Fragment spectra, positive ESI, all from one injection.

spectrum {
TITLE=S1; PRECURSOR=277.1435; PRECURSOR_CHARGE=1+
93.0704|68 C7H9+
157.1016|68 C12H13+
165.0911|145 C10H13O2+
171.1381|117
175.0757|78 C11H11O2+
179.1068|145 C11H15O2+
189.0911|152 C12H13O2+
189.1274|81 C13H17O+
199.1118|79 C14H15O+
203.1067|192 C13H15O2+
213.1278|89 C15H17O+
215.1071|132 C14H15O2+
217.1224|188 C14H17O2+
231.1381|555 C15H19O2+
235.1694|1000
241.1222|184
259.1330|398 C16H19O3+
277.1444|225 C16H21O4+ precursor
}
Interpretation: Composition C16H21O4+; not identified further. Confidence 1.00. Observed at 9.0 min.

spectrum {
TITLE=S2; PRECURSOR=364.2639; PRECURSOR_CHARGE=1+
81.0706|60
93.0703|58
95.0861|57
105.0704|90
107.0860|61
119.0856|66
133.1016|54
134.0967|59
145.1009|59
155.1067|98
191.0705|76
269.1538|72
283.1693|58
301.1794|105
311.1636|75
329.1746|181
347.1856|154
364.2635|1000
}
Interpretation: Fragments with one fitting formula: 134.0967 C9H12N+, 133.1016 C10H13+, 119.0856 C9H11+, 107.0860 C8H11+, 105.0704 C8H9+, 95.0861 C7H11+, 93.0703 C7H9+, 81.0706 C6H9+. Observed at 9.1 min.

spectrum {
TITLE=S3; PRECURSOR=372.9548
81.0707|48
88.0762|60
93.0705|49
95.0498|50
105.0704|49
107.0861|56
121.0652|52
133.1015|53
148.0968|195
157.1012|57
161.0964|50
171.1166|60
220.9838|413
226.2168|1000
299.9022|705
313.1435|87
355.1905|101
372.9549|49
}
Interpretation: Composition C13H15Br2N2O+; not identified further. A better scan would help confirm this. Observed at 9.0 min.

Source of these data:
Source given for the study: environmental samples
MS platform: Q Exactive
Preparation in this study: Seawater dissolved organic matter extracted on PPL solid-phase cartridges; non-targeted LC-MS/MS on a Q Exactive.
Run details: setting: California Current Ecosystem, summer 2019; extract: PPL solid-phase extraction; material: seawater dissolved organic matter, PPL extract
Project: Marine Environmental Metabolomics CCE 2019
